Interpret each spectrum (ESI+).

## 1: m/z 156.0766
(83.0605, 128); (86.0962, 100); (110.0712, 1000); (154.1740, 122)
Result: C6H10N3O2+; most likely C6H9N3O2 as [M+H]+. No structure assigned. It comes off at 16.0 min. Energy setting: 50.
Structure candidates for C6H9N3O2 [M+H]+, most likely first: histidine, NC(Cc1c[nH]cn1)C(=O)O 0.26; other 0.74
Fragment ions: 110.0712 C5H8N3+ loss of CH2O2; 83.0605 C4H7N2+ loss of C2H3NO2

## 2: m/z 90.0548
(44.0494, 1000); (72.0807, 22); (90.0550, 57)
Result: Tentatively Alanine, CC(N)C(=O)O (C3H7NO2, [M+H]+). It comes off at 16.0 min. Energy setting: 50.
Structure candidates for C3H7NO2 [M+H]+, most likely first: Alanine, CC(N)C(=O)O 0.51; Sarcosine, CNCC(=O)O 0.13; other 0.36
Fragment ions: 90.0550 C3H8NO2+ precursor; 44.0494 C2H6N+ loss of CH2O2

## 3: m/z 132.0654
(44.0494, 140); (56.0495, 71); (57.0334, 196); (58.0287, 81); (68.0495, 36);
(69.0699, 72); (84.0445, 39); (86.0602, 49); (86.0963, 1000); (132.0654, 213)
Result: Ion formula C5H10NO3+; adduct and structure open. Some main peaks are unassigned, so the spectrum may be mixed. The spectrum may be mixed. It comes off at 16.0 min. Energy setting: 50.

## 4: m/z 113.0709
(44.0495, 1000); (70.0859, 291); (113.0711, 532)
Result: Ion formula probably C5H9N2O+. It comes off at 16.0 min. Energy setting: 50.
Structure candidates for C5H8N2O [M+H]+, most likely first: 1,2-dimethylimidazol-4-ol, Cc1nc(O)cn1C 0.16; 2,4-dimethyl-1,2-dihydroimidazol-5-one, CC1=NC(C)NC1=O 0.10; other 0.74
Fragment ions: 113.0711 C5H9N2O+ precursor; 44.0495 C2H6N+ loss of C3H3NO

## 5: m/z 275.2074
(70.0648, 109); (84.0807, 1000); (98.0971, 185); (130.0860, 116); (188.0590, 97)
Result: C12H27N4O3+; most likely C12H26N4O3 as [M+H]+. No structure assigned. It comes off at 16.0 min. Energy setting: 50.
Fragment ions: 130.0860 C6H12NO2+ loss of C6H15N3O; 98.0971 C6H12N+ loss of C6H15N3O3; 84.0807 C5H10N+ loss of C7H17N3O3; 70.0648 C4H8N+

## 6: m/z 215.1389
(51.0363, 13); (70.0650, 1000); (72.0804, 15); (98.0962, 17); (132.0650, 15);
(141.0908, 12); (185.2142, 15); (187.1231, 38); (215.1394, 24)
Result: [M+H]+ of C10H18N2O3; probably H-Pro-Val-OH, CC(C)C(NC(=O)C1CCCN1)C(=O)O or a near isomer. It comes off at 16.0 min. Energy setting: 50.
Structure candidates for C10H18N2O3 [M+H]+, most likely first: H-Pro-Val-OH, CC(C)C(NC(=O)C1CCCN1)C(=O)O 0.77; other 0.23
Fragment ions: 215.1394 C10H19N2O3+ precursor; 70.0650 C4H8N+ loss of C6H11NO3

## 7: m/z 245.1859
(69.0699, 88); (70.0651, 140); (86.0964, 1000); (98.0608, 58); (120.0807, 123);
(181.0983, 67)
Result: Tentatively H-Leu-Ile-OH, CCC(C)C(NC(=O)C(N)CC(C)C)C(=O)O or a related isomer (C12H24N2O3, [M+H]+). Class: Carboxylic acids and derivatives. It comes off at 16.0 min. Energy setting: 50.
Fragment ions: 120.0807 C8H10N+ loss of C4H15NO3; 98.0608 C5H8NO+ loss of C7H17NO2; 86.0964 C5H12N+ loss of C7H13NO3; 70.0651 C4H8N+ loss of C8H17NO3; 69.0699 C5H9+ loss of C7H16N2O3

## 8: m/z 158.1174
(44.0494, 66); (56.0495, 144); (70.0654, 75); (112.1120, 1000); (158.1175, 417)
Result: C8H16NO2+; most likely C8H15NO2 as [M+H]+. No structure assigned. It comes off at 16.0 min. Energy setting: 50.
Fragment ions: 158.1175 C8H16NO2+ precursor; 112.1120 C7H14N+ loss of CH2O2; 70.0654 C4H8N+ loss of C4H8O2; 56.0495 C3H6N+ loss of C5H10O2; 44.0494 C2H6N+ loss of C6H10O2

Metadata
Mass spectrometer: Thermo Orbitrap Exploris 240
Run type: blank
This injection: material: Bacterial cells
Title: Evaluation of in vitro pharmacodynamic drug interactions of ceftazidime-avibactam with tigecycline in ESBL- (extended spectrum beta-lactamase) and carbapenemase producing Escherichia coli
